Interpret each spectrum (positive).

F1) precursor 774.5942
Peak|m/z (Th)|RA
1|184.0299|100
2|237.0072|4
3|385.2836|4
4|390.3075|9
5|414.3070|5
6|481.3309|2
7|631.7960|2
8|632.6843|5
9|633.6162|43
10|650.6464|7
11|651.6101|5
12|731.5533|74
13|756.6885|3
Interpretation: Ion formula probably C43H85NO8P+. tR 57.3 min.
Peak assignments: 385.2836: C22H42O3P+ | 633.6162: C42H81O3+ | 731.5533: C41H80O8P+ loss of C2H5N

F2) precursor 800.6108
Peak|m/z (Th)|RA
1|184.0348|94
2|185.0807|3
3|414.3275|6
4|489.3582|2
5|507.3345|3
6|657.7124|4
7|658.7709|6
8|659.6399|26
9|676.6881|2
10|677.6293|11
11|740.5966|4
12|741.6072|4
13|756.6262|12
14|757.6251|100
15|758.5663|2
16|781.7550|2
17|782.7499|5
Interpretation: Ion formula probably C45H87NO8P+. A better scan would help confirm this. tR 57.3 min.

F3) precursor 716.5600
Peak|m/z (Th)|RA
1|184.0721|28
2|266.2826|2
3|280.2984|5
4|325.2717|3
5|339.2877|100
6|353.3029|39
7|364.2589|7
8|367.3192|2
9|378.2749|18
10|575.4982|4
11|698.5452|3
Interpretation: Ranked ion formulas (unconfirmed): C40H78NO9+, score 0.27. tR 57.3 min.

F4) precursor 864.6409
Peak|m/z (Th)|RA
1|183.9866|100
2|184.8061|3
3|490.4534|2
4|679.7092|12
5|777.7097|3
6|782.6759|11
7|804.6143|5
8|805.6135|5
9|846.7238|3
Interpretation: Ion formula probably C50H91NO8P+. tR 57.4 min.

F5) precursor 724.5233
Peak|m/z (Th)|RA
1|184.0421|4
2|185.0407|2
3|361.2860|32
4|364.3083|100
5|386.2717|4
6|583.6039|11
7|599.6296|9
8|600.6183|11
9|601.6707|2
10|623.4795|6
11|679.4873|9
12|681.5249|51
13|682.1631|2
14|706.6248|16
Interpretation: Ion formula probably C41H75NO7P+. Likely class: Glycerophospholipids. A better scan would help confirm this. tR 57.4 min.

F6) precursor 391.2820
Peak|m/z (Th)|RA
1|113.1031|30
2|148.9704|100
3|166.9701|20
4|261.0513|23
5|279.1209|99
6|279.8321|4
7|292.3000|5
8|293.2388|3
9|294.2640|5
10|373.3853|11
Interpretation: Composition C24H39O4+; not identified further. A better scan would help confirm this. Much of the strong signal is not assigned to this ion. tR 57.5 min.

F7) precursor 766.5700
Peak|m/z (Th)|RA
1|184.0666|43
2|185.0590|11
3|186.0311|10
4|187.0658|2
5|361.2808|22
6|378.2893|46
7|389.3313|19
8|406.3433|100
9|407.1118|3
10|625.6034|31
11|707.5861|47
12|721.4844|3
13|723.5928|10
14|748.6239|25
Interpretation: Ion formula probably C44H81NO7P+. tR 57.8 min.
Peak assignments: 185.0590: C12H9O2+ | 186.0311: C7H9NO3P+

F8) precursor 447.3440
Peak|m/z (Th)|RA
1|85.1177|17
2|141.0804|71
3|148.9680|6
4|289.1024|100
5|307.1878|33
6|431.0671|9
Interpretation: Ion C28H47O4+, likely [M+H]+ of C28H46O4; structure open. Much of the strong signal is not assigned to this ion. tR 58.0 min.

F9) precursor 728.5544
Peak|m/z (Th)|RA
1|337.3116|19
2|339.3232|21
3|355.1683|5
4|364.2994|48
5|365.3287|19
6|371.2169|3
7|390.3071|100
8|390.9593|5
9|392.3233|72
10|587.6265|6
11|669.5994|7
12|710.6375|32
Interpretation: Ion formula probably C41H79NO7P+. A better scan would help confirm this. tR 58.2 min.

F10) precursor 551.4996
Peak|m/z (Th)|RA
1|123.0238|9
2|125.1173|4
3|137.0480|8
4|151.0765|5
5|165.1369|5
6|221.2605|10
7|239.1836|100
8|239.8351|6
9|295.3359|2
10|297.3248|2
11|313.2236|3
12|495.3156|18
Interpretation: Composition C35H67O4+; not identified further. A better scan would help confirm this. tR 58.2 min.

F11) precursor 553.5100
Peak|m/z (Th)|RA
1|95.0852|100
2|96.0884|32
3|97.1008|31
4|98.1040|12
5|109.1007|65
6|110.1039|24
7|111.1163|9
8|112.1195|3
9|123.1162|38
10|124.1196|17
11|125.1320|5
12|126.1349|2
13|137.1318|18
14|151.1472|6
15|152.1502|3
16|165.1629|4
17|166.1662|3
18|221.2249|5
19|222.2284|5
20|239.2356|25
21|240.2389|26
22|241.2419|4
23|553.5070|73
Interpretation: Small ions: 151.1472 C11H19+, 137.1318 C10H17+, 125.1320 C9H17+, 123.1162 C9H15+, 111.1163 C8H15+, 109.1007 C8H13+, 97.1008 C7H13+, 95.0852 C7H11+. tR 58.4 min.

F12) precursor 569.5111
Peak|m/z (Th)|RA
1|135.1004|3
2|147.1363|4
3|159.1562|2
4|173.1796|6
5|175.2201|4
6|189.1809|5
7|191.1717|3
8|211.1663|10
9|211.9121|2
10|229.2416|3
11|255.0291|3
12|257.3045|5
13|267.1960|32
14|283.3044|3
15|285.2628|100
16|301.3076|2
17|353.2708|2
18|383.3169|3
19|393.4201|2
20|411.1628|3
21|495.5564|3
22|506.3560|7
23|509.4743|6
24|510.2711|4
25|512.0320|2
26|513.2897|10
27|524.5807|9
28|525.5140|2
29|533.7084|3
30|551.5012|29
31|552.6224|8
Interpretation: Ion formula probably C35H69O5+. tR 58.4 min.

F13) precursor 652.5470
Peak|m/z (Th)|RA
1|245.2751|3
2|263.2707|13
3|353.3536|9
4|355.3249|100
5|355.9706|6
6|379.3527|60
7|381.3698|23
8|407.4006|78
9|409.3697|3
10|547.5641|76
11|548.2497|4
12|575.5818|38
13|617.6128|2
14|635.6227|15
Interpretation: Composition C39H74NO6+; not identified further. A better scan would help confirm this. tR 58.5 min.

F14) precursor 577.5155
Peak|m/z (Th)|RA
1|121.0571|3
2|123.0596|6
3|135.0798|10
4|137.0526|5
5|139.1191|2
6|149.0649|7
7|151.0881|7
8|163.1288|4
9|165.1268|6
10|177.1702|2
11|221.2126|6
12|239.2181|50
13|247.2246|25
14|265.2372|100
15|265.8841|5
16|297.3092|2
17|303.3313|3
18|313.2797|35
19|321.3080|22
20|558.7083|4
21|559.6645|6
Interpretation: Composition C37H69O4+; not identified further. A better scan would help confirm this. Much of the strong signal is not assigned to this ion. tR 58.5 min.

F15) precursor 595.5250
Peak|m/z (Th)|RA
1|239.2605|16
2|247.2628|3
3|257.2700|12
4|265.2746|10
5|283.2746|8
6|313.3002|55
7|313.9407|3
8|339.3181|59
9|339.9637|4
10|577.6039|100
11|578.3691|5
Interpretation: Ion formula probably C37H71O5+. This ion alone may not settle the call. Much of the strong signal is not assigned to this ion. tR 58.6 min.

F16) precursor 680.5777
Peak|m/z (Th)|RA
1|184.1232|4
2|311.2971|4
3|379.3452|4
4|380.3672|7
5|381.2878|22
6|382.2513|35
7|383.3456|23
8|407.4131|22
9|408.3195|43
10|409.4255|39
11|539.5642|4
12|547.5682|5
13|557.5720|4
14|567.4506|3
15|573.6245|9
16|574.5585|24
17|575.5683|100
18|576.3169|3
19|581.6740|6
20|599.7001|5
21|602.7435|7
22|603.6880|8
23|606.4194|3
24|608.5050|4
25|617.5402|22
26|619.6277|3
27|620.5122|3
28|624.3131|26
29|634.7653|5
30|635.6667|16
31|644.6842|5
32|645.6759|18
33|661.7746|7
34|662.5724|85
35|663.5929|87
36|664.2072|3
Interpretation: Ion formula probably C41H78NO6+. tR 58.6 min.

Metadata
Species: Mus musculus
Acquired on: LTQ Orbitrap Velos
Material: lung
Method: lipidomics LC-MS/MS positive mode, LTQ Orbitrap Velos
Time: 2 days
Title: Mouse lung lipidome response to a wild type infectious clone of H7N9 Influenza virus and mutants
